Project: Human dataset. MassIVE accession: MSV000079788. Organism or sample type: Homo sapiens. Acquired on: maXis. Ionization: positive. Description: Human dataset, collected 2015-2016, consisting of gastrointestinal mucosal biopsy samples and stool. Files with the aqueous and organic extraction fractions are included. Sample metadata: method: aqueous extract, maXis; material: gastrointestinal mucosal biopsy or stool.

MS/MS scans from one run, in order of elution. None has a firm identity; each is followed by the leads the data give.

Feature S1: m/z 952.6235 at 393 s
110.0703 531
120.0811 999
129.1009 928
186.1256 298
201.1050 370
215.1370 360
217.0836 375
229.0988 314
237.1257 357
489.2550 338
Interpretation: By mass alone: 120.0811 C8H10N+. Formula: undetermined. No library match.

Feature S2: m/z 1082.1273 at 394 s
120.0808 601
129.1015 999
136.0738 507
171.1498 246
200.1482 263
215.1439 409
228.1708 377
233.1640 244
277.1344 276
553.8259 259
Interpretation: By mass alone: 171.1498 C9H19N2O+, 120.0808 C8H10N+. Formula: undetermined. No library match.

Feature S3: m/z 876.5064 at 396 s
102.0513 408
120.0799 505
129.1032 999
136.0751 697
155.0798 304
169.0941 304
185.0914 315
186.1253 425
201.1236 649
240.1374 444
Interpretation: Formula: undetermined. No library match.

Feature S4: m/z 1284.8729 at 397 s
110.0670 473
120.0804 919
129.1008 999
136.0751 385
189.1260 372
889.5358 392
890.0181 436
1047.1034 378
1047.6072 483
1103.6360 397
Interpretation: By mass alone: 120.0804 C8H10N+. Formula: undetermined. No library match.

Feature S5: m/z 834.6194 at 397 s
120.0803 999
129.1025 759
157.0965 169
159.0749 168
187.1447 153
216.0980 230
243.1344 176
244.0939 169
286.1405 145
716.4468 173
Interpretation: By mass alone: 120.0803 C8H10N+. Formula: undetermined. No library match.

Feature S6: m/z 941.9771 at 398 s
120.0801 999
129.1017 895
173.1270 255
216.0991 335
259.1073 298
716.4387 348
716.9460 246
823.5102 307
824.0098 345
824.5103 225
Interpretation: Formula: undetermined. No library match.

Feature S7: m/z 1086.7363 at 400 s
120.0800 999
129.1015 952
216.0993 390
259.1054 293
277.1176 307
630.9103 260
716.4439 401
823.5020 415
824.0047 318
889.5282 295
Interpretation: Tentative composition C52H111N3NaO14P2+. Another ion of the same compound would help confirm this. Confidence 0.84.
Peak assignments: 120.0800 C8H10N+; 889.5282 C39H84N2NaO14P2+

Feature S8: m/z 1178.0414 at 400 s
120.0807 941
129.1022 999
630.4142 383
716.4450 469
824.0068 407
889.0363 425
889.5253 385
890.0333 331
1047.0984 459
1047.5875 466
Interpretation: By mass alone: 120.0807 C8H10N+. Formula: undetermined. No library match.

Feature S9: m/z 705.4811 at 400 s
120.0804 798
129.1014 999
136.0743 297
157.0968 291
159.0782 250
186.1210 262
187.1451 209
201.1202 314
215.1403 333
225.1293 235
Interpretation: By mass alone: 120.0804 C8H10N+. Formula: undetermined. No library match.

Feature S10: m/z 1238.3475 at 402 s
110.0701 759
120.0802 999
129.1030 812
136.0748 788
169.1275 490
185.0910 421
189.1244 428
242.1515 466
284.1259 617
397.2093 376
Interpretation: By mass alone: 120.0802 C8H10N+. Formula: undetermined. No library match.

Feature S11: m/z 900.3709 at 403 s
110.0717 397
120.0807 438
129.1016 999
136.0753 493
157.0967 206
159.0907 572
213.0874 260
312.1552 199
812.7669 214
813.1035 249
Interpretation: By mass alone: 120.0807 C8H10N+. Formula: undetermined. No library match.

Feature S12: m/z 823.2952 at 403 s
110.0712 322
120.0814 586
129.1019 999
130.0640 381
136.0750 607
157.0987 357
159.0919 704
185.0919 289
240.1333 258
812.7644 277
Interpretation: By mass alone: 120.0814 C8H10N+. Formula: undetermined. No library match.

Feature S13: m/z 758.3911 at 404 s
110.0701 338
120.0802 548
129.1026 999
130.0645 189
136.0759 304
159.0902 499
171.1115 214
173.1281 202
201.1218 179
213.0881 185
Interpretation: By mass alone: 130.0645 C9H8N+, 120.0802 C8H10N+. Formula: undetermined. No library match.

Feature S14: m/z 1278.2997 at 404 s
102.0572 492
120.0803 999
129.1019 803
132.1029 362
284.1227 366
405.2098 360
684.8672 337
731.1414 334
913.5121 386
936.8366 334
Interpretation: By mass alone: 132.1029 C6H14NO2+, 120.0803 C8H10N+. Formula: undetermined. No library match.

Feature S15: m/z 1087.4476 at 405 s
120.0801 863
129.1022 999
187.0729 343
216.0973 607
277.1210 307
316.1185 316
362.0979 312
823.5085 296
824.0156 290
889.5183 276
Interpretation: By mass alone: 120.0801 C8H10N+. Formula: undetermined. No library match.

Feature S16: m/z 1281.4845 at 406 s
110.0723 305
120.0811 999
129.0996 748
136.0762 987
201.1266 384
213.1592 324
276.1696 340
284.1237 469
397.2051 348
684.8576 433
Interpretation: By mass alone: 136.0762 C8H10NO+, 120.0811 C8H10N+. Formula: undetermined. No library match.

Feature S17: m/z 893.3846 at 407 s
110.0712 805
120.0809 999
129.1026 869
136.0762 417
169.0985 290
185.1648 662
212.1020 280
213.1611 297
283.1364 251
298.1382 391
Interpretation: By mass alone: 136.0762 C8H10NO+, 120.0809 C8H10N+. Formula: undetermined. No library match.

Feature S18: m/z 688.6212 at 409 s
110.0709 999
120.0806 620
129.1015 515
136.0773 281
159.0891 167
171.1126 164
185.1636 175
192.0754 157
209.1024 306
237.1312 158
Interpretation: By mass alone: 120.0806 C8H10N+. Formula: undetermined. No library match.

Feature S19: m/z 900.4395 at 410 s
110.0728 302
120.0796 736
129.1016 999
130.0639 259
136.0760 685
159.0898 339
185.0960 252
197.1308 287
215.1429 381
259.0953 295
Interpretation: Tentative composition C49H58N9O8+. Confidence 0.61.
Peak assignments: 120.0796 C8H10N+; 130.0639 C9H8N+; 136.0760 C8H10NO+; 185.0960 C13H13O+; 197.1308 C15H17+; 215.1429 C15H19O+

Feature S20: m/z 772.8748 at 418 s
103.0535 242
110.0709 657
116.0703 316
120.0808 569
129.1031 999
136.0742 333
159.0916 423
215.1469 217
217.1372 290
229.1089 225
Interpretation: By mass alone: 120.0808 C8H10N+, 116.0703 C5H10NO2+. Formula: undetermined. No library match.

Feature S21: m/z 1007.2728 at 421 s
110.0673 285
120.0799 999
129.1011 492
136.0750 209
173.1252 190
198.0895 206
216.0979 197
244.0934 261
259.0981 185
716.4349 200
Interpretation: Formula: undetermined. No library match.

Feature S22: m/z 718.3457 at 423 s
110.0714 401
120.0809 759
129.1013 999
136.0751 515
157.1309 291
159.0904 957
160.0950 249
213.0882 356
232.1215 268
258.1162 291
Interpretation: By mass alone: 120.0809 C8H10N+. Formula: undetermined. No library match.

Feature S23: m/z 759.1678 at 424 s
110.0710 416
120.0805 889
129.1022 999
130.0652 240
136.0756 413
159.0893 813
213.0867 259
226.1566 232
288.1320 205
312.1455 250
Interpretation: By mass alone: 130.0652 C9H8N+, 120.0805 C8H10N+. Formula: undetermined. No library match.

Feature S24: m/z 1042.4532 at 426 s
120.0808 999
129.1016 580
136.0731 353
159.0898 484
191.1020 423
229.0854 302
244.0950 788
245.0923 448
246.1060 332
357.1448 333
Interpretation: By mass alone: 120.0808 C8H10N+. Formula: undetermined. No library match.

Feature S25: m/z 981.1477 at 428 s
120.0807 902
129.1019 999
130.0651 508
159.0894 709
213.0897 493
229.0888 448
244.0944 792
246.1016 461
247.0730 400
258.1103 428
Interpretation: By mass alone: 130.0651 C9H8N+, 120.0807 C8H10N+. Formula: undetermined. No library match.

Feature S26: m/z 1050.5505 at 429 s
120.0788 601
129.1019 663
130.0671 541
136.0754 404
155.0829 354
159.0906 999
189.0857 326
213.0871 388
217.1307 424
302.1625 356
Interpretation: Formula: undetermined. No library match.

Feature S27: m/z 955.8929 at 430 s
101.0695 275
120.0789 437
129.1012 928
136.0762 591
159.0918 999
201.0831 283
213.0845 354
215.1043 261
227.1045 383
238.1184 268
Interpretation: By mass alone: 136.0762 C8H10NO+, 101.0695 C4H9N2O+. Formula: undetermined. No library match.

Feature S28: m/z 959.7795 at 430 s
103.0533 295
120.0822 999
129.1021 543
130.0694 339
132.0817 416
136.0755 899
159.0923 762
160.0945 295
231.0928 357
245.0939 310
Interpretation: By mass alone: 132.0817 C9H10N+. Formula: undetermined. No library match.

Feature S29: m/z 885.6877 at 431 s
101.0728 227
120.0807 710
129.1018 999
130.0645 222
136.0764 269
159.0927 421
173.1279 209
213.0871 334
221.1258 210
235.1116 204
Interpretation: By mass alone: 136.0764 C8H10NO+, 130.0645 C9H8N+, 120.0807 C8H10N+. Formula: undetermined. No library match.

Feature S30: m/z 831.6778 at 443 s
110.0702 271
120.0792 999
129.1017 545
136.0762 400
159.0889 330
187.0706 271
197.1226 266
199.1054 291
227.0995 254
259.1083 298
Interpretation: By mass alone: 136.0762 C8H10NO+. Formula: undetermined. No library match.

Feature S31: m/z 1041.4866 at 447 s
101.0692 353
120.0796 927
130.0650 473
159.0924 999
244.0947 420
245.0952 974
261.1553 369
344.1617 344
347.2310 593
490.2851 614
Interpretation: By mass alone: 130.0650 C9H8N+. Formula: undetermined. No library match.

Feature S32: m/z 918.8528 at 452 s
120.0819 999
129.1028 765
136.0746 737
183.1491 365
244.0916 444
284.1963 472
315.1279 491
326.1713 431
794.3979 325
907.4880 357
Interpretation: Formula: undetermined. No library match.

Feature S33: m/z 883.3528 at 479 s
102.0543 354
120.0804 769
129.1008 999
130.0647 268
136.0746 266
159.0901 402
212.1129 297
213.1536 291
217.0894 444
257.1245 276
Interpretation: By mass alone: 130.0647 C9H8N+, 120.0804 C8H10N+, 102.0543 C4H8NO2+. Formula: undetermined. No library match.

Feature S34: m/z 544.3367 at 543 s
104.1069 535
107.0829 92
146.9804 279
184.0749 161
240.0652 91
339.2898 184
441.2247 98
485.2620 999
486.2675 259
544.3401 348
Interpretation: Tentative composition C26H52NNaO7P+. Class: Glycerophospholipids. Confidence 0.59.
Peak assignments: 104.1069 C5H14NO+; 146.9804 C2H5NaO4P+; 184.0749 C12H10NO+; 339.2898 C21H39O3+; 485.2620 C23H43NaO7P+ (loss of C3H9N); 544.3401 C26H52NNaO7P+ (precursor)
